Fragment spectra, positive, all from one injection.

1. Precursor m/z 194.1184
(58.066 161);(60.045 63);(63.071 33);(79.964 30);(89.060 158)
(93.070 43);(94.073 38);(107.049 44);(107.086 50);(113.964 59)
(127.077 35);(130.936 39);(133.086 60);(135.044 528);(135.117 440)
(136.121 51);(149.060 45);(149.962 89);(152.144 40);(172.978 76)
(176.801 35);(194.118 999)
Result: Tentative composition C11H16NO2+. Confidence 0.80. It comes off at 6.7 min.
Fragment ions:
- 58.066 C3H8N+
- 60.045 C2H6NO+
- 93.070 C7H9+
- 107.049 C7H7O+ (loss of C4H9NO)
- 107.086 C8H11+ (loss of C3H5NO2)
- 135.044 C8H7O2+ (loss of C3H9N)
- 135.117 C10H15+ (loss of CHNO2)
- 149.060 C9H9O2+ (loss of C2H7N)
- 194.118 C11H16NO2+ precursor
Ranked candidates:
- (3-carboxyphenyl)methyl-trimethylazanium, C[N+](C)(C)Cc1cccc(C(=O)O)c1 as [M]+ (30%)
- (4-carboxyphenyl)methyl-trimethylazanium, C[N+](C)(C)Cc1ccc(C(=O)O)cc1 as [M]+ (17%)
- 1,3-Benzodioxolylbutanamine, CCC(N)Cc1ccc2c(c1)OCO2 as [M+H]+ (7%)
- none of these (46%)

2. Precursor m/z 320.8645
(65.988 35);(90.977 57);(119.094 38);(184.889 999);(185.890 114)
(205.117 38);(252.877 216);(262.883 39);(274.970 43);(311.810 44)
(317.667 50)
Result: Reads as inorganic or metal-containing ion. Confidence 0.80. It comes off at 6.7 min.

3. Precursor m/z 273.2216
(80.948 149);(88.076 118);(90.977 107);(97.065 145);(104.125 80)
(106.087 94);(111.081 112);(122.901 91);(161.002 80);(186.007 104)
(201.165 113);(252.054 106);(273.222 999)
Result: Tentative composition C19H29O+. This scan alone may not settle the call. It comes off at 6.7 min.

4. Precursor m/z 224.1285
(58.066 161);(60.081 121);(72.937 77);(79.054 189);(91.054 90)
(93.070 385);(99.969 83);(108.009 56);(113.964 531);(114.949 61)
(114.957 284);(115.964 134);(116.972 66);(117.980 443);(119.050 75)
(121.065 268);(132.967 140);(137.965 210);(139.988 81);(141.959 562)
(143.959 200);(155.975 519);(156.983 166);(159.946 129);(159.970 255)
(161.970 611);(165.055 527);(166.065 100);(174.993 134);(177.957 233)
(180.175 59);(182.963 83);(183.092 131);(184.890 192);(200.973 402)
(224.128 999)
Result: Tentative composition C12H18NO3+. This scan alone may not settle the call. Some main peaks are unassigned, so the spectrum may be mixed. It comes off at 6.8 min.

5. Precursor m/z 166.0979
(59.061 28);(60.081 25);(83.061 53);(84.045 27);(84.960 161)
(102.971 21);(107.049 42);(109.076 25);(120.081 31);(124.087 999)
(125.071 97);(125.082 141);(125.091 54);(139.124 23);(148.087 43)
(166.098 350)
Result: C8H12N3O+; most likely C8H11N3O as [M+H]+. No structure assigned. Confidence 0.87. It comes off at 6.8 min.
Fragment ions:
- 83.061 C4H7N2+ (loss of C4H5NO)
- 107.049 C7H7O+ (loss of CH5N3)
- 124.087 C6H10N3+ (loss of C2H2O)
- 125.071 C6H9N2O+ (loss of C2H3N)
- 148.087 C8H10N3+ (loss of H2O)
- 166.098 C8H12N3O+ precursor
Ranked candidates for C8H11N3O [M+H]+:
- N-(2,5-dimethylpyrimidin-4-yl)acetamide, CC(=O)Nc1nc(C)ncc1C (in silico) (9%)
- CC(=O)Nc1cnc(C)nc1C (in silico) (4%)
- CC(=O)Nc1nc(C)cnc1C (in silico) (4%)
- none of these (83%)

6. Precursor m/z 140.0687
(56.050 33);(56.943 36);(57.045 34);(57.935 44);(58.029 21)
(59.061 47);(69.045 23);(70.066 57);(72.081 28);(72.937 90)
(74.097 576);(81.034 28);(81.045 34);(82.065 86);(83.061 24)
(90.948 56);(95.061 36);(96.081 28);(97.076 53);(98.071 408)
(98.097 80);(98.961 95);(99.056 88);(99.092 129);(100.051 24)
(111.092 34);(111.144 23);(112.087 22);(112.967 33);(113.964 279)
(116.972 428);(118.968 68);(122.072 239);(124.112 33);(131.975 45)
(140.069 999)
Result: By mass alone: 99.056 C4H7N2O+, 98.071 C4H8N3+, 95.061 C5H7N2+, 81.045 C4H5N2+, 70.066 C4H8N+, 59.061 C2H7N2+, 56.050 C3H6N+. It comes off at 6.8 min.

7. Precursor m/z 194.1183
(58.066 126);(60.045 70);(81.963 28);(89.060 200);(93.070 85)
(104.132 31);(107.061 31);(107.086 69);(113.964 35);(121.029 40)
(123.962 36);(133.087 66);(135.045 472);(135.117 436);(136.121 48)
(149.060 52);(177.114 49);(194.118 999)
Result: Tentative composition C11H16NO2+. Confidence 0.80. It comes off at 6.9 min.
Fragment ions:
- 58.066 C3H8N+
- 60.045 C2H6NO+
- 93.070 C7H9+
- 107.086 C8H11+ (loss of C3H5NO2)
- 121.029 C7H5O2+ (loss of C4H11N)
- 135.045 C8H7O2+ (loss of C3H9N)
- 135.117 C10H15+ (loss of CHNO2)
- 149.060 C9H9O2+ (loss of C2H7N)
- 194.118 C11H16NO2+ precursor
Ranked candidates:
- (3-carboxyphenyl)methyl-trimethylazanium, C[N+](C)(C)Cc1cccc(C(=O)O)c1 as [M]+ (30%)
- (4-carboxyphenyl)methyl-trimethylazanium, C[N+](C)(C)Cc1ccc(C(=O)O)cc1 as [M]+ (17%)
- 1,3-Benzodioxolylbutanamine, CCC(N)Cc1ccc2c(c1)OCO2 as [M+H]+ (7%)
- none of these (46%)

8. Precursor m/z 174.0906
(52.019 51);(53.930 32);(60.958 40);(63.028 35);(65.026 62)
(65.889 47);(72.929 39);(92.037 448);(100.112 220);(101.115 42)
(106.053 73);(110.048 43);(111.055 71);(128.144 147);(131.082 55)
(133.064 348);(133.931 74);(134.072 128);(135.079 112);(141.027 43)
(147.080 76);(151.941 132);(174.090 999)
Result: Neutral losses: HCN to 147.080. By mass alone: 134.072 C7H8N3+, 100.112 C6H14N+, 52.019 C3H2N+. It comes off at 6.9 min.

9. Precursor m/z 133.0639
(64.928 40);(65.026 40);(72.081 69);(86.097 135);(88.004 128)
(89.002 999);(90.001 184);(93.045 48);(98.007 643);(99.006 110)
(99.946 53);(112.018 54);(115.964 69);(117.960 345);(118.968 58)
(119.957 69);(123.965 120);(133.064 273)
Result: By mass alone: 86.097 C5H12N+, 72.081 C4H10N+. It comes off at 6.9 min.

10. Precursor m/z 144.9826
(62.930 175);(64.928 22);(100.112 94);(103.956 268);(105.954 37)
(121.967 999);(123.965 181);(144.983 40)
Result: Reads as inorganic or metal-containing ion. Confidence 0.80. It comes off at 6.9 min.

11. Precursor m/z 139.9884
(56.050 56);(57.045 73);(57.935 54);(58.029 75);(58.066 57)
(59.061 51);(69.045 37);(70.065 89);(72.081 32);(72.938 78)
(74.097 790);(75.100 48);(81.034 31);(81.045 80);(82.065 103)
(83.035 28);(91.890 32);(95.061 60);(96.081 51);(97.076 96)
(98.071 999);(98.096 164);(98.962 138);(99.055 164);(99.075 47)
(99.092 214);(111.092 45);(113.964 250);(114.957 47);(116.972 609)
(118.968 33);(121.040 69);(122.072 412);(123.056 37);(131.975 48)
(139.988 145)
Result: Unknown. It comes off at 7.0 min.

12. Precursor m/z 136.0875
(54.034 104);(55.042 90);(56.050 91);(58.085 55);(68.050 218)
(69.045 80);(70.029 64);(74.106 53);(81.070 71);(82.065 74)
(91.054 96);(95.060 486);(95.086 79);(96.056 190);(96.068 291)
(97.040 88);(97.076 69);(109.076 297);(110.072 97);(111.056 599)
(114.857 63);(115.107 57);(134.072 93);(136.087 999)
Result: Tentative composition C7H10N3+. Confidence 0.82. It comes off at 7.0 min.
Fragment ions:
- 54.034 C3H4N+ (loss of C4H6N2)
- 56.050 C3H6N+ (loss of C4H4N2)
- 68.050 C4H6N+ (loss of C3H4N2)
- 69.045 C3H5N2+ (loss of C4H5N)
- 81.070 C6H9+ (loss of CHN3)
- 82.065 C5H8N+ (loss of C2H2N2)
- 95.060 C5H7N2+ (loss of C2H3N)
- 96.056 C4H6N3+ (loss of C3H4)
- 97.076 C5H9N2+ (loss of C2HN)
- 109.076 C6H9N2+ (loss of HCN)
- 110.072 C5H8N3+ (loss of C2H2)
- 136.087 C7H10N3+ precursor

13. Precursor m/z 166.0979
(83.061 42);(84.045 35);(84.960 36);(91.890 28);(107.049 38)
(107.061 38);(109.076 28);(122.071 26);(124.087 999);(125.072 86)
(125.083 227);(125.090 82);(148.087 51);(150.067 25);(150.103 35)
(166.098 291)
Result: C8H12N3O+; most likely C8H11N3O as [M+H]+. No structure assigned. Confidence 0.89. It comes off at 7.0 min.
Fragment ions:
- 83.061 C4H7N2+ (loss of C4H5NO)
- 124.087 C6H10N3+ (loss of C2H2O)
- 125.072 C6H9N2O+ (loss of C2H3N)
- 148.087 C8H10N3+ (loss of H2O)
- 166.098 C8H12N3O+ precursor
Ranked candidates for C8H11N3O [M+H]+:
- N-(2,5-dimethylpyrimidin-4-yl)acetamide, CC(=O)Nc1nc(C)ncc1C (in silico) (9%)
- CC(=O)Nc1cnc(C)nc1C (in silico) (4%)
- CC(=O)Nc1nc(C)cnc1C (in silico) (4%)
- none of these (83%)

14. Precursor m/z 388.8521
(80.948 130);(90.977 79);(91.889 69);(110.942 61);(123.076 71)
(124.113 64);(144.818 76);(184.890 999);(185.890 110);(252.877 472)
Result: Reads as inorganic or metal-containing ion. Confidence 0.80. It comes off at 7.0 min.

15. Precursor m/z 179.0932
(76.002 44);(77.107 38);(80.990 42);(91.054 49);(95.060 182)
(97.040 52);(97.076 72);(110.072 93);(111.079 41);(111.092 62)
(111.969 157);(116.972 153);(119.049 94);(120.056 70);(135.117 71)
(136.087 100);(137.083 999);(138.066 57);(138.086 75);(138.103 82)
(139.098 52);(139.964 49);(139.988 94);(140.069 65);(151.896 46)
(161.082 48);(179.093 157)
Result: C8H11N4O+; most likely C8H10N4O as [M+H]+. No structure assigned. Confidence 0.80. It comes off at 7.0 min.
Fragment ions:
- 95.060 C5H7N2+ (loss of C3H4N2O)
- 97.040 C4H5N2O+ (loss of C4H6N2)
- 97.076 C5H9N2+ (loss of C3H2N2O)
- 110.072 C5H8N3+ (loss of C3H3NO)
- 111.092 C6H11N2+ (loss of C2N2O)
- 120.056 C6H6N3+ (loss of C2H5NO)
- 136.087 C7H10N3+ (loss of HNCO)
- 137.083 C6H9N4+ (loss of C2H2O)
- 138.066 C6H8N3O+ (loss of C2H3N)
- 161.082 C8H9N4+ (loss of H2O)
- 179.093 C8H11N4O+ precursor

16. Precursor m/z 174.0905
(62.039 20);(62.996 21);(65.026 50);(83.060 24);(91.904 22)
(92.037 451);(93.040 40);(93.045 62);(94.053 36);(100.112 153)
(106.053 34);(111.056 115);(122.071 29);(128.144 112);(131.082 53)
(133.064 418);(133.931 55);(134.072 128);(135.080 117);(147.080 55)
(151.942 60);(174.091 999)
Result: Neutral losses: HCN to 147.080. By mass alone: 134.072 C7H8N3+, 100.112 C6H14N+. It comes off at 7.0 min.

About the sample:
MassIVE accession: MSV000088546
